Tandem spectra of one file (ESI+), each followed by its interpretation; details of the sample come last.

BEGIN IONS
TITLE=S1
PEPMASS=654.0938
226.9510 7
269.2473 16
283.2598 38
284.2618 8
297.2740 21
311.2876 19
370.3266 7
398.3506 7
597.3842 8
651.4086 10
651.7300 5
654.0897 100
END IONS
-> Likely inorganic or metal-containing ion. This scan alone may not settle the call. RT 562 s.

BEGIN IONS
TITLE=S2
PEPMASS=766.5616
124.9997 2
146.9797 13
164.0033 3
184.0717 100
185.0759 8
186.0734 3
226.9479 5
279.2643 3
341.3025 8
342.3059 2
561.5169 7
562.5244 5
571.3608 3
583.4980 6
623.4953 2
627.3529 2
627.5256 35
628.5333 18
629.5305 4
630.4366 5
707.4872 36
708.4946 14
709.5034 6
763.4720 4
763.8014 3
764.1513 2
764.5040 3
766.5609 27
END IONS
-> Ion formula probably C40H81NO10P+. This scan alone may not settle the call. RT 569 s.
Annotated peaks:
m/z 146.9797 C3HNO6+•
m/z 562.5244 C36H68NO3+
m/z 627.5256 C37H71O7+
m/z 630.4366 C30H65NO10P+
m/z 707.4872 C37H72O10P+ loss of C3H9N
m/z 709.5034 C37H74O10P+ loss of C3H7N
m/z 766.5609 C40H81NO10P+ precursor

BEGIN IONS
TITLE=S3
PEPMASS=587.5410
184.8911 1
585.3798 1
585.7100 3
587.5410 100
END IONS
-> Likely inorganic or metal-containing ion. This scan alone may not settle the call. RT 572 s.

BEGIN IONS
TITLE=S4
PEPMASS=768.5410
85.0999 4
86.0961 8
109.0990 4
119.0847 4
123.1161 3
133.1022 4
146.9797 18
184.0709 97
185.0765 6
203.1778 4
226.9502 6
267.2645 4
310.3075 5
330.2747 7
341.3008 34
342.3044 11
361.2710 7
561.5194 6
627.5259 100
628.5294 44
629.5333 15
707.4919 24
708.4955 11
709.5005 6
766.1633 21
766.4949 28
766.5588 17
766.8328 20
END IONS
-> Precursor loses C2H8NO4P to 627.5259. By mass alone: 86.0961 C5H12N+. RT 577 s.

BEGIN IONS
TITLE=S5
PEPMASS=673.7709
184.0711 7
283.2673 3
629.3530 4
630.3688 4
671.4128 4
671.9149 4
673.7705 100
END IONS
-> Likely inorganic or metal-containing ion. This scan alone may not settle the call. RT 577 s.

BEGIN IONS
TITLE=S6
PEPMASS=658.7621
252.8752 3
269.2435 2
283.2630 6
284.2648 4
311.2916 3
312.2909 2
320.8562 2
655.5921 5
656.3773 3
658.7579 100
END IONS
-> Likely inorganic or metal-containing ion. This scan alone may not settle the call. RT 580 s.

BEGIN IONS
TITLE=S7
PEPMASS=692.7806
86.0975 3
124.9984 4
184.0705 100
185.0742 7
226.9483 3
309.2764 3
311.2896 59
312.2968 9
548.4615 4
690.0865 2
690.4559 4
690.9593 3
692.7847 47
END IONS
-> Likely inorganic or metal-containing ion. This scan alone may not settle the call. RT 587 s.

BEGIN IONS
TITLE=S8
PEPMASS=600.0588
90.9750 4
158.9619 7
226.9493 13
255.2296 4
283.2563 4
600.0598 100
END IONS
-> Likely inorganic or metal-containing ion. This scan alone may not settle the call. RT 590 s.

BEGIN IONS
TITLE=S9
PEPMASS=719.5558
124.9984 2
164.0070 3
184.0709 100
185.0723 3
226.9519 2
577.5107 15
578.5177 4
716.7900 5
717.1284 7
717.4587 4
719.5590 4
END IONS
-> Tentative formulas, best first: C40H76N2NaO7+ 0.11. RT 594 s.

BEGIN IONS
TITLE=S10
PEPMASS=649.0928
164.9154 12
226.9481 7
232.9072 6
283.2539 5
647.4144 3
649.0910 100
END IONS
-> Likely inorganic or metal-containing ion. RT 596 s.

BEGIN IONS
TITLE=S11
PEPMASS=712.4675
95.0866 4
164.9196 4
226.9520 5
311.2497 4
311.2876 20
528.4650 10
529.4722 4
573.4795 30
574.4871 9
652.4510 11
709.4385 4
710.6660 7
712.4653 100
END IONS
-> By mass alone: 95.0866 C7H11+. Tentative formulas, best first: C35H72NO9P2+ 0.09. RT 600 s.

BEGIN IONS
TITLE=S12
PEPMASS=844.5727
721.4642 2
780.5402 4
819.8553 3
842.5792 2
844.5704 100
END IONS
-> Ion formula probably C45H83NO11P+. This scan alone may not settle the call. RT 600 s.
Annotated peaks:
m/z 721.4642 C37H70O11P+
m/z 780.5402 C40H79NO11P+ loss of C5H4
m/z 844.5704 C45H83NO11P+ precursor

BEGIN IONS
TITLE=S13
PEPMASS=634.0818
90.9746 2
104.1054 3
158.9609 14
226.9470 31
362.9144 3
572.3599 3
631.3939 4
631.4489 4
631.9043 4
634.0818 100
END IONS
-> Likely inorganic or metal-containing ion. RT 601 s.

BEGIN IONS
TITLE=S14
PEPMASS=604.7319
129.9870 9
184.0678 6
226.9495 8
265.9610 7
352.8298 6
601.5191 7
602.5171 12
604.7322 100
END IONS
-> Likely inorganic or metal-containing ion. RT 611 s.

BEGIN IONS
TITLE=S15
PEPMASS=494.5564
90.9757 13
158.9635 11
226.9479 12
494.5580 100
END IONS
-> Likely inorganic or metal-containing ion. RT 616 s.

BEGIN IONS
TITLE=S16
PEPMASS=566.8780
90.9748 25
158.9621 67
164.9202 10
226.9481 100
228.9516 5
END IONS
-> Likely inorganic or metal-containing ion. RT 622 s.

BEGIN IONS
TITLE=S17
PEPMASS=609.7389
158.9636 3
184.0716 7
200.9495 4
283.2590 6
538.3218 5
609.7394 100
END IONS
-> Likely inorganic or metal-containing ion. This scan alone may not settle the call. RT 626 s.

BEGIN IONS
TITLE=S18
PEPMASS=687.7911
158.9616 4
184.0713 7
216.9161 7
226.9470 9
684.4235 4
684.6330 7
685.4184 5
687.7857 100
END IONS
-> Likely inorganic or metal-containing ion. This scan alone may not settle the call. RT 626 s.

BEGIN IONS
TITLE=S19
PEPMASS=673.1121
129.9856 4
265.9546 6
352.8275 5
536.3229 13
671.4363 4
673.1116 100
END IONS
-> Likely inorganic or metal-containing ion. RT 627 s.

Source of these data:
Sample origin: Mus musculus
Acquired on: impact
Preparation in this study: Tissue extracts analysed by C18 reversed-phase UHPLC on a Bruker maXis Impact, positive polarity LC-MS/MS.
Treatment: Trichomonas colonization
Material: vagina
Method: C18 RP-UHPLC positive maXis Impact
Accession: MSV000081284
